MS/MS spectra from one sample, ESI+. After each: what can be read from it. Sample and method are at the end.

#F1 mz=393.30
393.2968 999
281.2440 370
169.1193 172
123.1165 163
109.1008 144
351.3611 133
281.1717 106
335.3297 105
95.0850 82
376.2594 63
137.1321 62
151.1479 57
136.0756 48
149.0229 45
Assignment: Fragments with one fitting formula: 151.1479 C11H19+, 137.1321 C10H17+, 136.0756 C8H10NO+, 123.1165 C9H15+, 109.1008 C8H13+, 95.0850 C7H11+. No formula scored well. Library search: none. Retention 31.7 min.

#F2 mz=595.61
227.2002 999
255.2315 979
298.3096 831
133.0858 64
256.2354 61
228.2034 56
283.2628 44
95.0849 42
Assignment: The ion at 298.3096 would be the monomer if this is a proton-bound dimer. Fragments with one fitting formula: 133.0858 C6H13O3+. No formula scored well. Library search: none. Retention 35.2 min.

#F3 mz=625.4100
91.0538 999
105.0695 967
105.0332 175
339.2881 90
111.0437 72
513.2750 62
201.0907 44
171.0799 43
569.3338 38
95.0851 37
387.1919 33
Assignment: Fragments with one fitting formula: 111.0437 C6H7O2+, 105.0695 C8H9+, 91.0538 C7H7+. No formula scored well. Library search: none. Retention 41.2 min.

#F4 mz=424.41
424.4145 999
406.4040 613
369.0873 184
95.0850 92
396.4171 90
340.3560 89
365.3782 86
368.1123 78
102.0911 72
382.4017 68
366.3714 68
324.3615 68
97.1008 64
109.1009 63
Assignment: Fragments with one fitting formula: 109.1009 C8H13+, 102.0911 C5H12NO+, 97.1008 C7H13+, 95.0850 C7H11+. No formula scored well. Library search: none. Retention 48.4 min.

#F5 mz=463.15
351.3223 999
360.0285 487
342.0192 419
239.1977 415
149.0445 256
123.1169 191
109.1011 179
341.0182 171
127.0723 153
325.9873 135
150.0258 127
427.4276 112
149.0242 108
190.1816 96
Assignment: Fragments with one fitting formula: 123.1169 C9H15+, 109.1011 C8H13+. No formula scored well. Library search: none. Retention 49.9 min.

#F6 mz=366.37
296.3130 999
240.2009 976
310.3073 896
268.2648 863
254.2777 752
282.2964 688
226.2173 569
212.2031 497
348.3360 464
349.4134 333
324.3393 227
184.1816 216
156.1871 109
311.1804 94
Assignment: No formula scored well. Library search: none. Retention 50.1 min.

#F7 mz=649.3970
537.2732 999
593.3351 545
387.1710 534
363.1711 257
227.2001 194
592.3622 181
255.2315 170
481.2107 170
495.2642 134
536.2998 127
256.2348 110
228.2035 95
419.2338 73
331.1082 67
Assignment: No formula scored well. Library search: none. Retention 51.1 min.

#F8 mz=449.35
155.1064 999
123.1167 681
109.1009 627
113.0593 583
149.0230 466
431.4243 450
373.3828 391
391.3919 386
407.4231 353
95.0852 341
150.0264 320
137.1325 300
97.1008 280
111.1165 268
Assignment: Fragments with one fitting formula: 155.1064 C9H15O2+, 137.1325 C10H17+, 123.1167 C9H15+, 113.0593 C6H9O2+, 111.1165 C8H15+, 109.1009 C8H13+, 97.1008 C7H13+, 95.0852 C7H11+. No formula scored well. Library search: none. Retention 51.1 min.

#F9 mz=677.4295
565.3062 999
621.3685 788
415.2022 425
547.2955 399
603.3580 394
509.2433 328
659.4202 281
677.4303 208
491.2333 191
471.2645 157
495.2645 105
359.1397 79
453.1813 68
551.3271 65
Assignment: No formula scored well. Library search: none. Retention 53.0 min.

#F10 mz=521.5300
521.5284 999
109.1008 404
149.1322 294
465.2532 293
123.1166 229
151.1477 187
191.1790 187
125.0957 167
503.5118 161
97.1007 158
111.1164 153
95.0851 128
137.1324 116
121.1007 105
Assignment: Fragments with one fitting formula: 151.1477 C11H19+, 149.1322 C11H17+, 137.1324 C10H17+, 125.0957 C8H13O+, 123.1166 C9H15+, 121.1007 C9H13+, 111.1164 C8H15+, 109.1008 C8H13+, 97.1007 C7H13+, 95.0851 C7H11+. No formula scored well. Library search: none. Retention 61.7 min.

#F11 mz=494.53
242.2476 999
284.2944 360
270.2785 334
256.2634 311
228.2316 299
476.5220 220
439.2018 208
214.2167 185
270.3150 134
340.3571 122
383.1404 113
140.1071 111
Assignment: Fragments with one fitting formula: 140.1071 C8H14NO+. No formula scored well. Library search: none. Retention 63.1 min.

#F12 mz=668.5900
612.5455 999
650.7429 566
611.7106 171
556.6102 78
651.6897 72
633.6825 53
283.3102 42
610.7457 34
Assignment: Reads as inorganic or metal-containing ion. Retention 63.3 min.

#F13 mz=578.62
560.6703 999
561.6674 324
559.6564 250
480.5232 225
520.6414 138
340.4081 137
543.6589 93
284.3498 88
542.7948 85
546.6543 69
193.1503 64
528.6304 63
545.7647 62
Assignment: Reads as inorganic or metal-containing ion. Retention 67.3 min.

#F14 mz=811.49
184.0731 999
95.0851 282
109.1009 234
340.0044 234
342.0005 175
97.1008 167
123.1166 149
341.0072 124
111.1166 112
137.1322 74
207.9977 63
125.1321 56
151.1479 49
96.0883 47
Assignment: Fragments with one fitting formula: 137.1322 C10H17+, 125.1321 C9H17+, 123.1166 C9H15+, 111.1166 C8H15+, 109.1009 C8H13+, 97.1008 C7H13+, 95.0851 C7H11+. No formula scored well. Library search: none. Retention 68.1 min.

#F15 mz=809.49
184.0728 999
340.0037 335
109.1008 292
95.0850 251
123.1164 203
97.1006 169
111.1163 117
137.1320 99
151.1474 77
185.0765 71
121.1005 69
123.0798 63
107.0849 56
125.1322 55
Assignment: Fragments with one fitting formula: 151.1474 C11H19+, 137.1320 C10H17+, 125.1322 C9H17+, 123.1164 C9H15+, 121.1005 C9H13+, 111.1163 C8H15+, 109.1008 C8H13+, 107.0849 C8H11+, 97.1006 C7H13+, 95.0850 C7H11+. No formula scored well. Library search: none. Retention 69.3 min.

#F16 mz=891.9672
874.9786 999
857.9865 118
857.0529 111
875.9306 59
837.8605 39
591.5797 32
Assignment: Tentative composition C60H124NO2+. The selected precursor is its M+1 isotope peak. Retention 73.8 min.

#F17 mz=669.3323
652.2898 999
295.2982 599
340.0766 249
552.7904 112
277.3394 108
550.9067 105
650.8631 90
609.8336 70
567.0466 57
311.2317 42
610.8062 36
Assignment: No formula scored well. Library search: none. Retention 83.0 min.

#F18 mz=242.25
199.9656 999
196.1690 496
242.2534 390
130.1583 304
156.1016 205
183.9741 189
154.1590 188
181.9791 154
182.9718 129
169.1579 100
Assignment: No formula scored well. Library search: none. Retention 83.5 min.

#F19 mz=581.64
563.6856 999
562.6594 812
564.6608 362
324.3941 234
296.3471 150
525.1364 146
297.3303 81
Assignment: Reads as inorganic or metal-containing ion. Retention 85.2 min.

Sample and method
Organism: Homo sapiens
Instrument: LTQ Orbitrap Velos
Study design: Primary human microvascular endothelial cells were infected with icMERS-CoV or mock-treated, and lipids were profiled over a 0 to 48 h time course. The design compares infected cells with time-matched mock controls to capture the host lipidome response.
Treatment: icMERS-CoV infection
Time: 36 h
Method: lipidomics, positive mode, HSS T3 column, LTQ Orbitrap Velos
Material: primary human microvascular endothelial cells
Extract: MPLEx chloroform phase (lipids)
Data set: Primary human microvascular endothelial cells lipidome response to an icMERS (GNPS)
Keywords: omics, lipidomics, MERS-CoV
